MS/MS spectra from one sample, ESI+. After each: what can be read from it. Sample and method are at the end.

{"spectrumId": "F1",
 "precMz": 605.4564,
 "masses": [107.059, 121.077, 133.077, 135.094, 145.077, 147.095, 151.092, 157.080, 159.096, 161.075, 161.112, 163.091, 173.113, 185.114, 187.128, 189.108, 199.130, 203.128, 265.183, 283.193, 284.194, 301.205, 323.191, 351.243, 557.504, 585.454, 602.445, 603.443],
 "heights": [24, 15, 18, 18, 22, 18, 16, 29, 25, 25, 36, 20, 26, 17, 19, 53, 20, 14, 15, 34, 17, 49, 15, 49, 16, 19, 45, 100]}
No formula scored well. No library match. Retention 582 s.

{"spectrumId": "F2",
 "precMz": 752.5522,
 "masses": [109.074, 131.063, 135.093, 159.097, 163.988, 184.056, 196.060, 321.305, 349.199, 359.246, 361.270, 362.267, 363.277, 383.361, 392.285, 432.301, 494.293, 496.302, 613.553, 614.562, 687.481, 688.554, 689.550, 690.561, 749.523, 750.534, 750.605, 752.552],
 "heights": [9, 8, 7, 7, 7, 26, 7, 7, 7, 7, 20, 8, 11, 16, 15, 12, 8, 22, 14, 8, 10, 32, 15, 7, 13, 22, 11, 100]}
No formula scored well. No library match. Retention 588 s.

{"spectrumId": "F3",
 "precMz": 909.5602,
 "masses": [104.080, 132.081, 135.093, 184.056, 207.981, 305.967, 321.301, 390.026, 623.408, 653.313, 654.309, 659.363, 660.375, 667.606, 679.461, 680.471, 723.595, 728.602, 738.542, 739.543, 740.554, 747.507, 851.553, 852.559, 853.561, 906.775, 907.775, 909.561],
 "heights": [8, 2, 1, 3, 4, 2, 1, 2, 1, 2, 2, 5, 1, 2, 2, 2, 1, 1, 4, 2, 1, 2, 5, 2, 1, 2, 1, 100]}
Losses from the precursor: C6H10O5 to 747.507. Fragments with one fitting formula: 132.081 C9H10N+. No formula scored well. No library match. Retention 531 s.

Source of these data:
Species: Sarcophyton glaucum
Acquired on: maXis
Run details: material: soft coral tissue, dried; extract: dichloromethane-methanol (1:1); method: C18 reverse phase, ESI positive, maXis; genotype: clade F; latitude and longitude as deposited: 7.70 N, 134.56 E
Study: Sarcophyton coral samples from Palau
MassIVE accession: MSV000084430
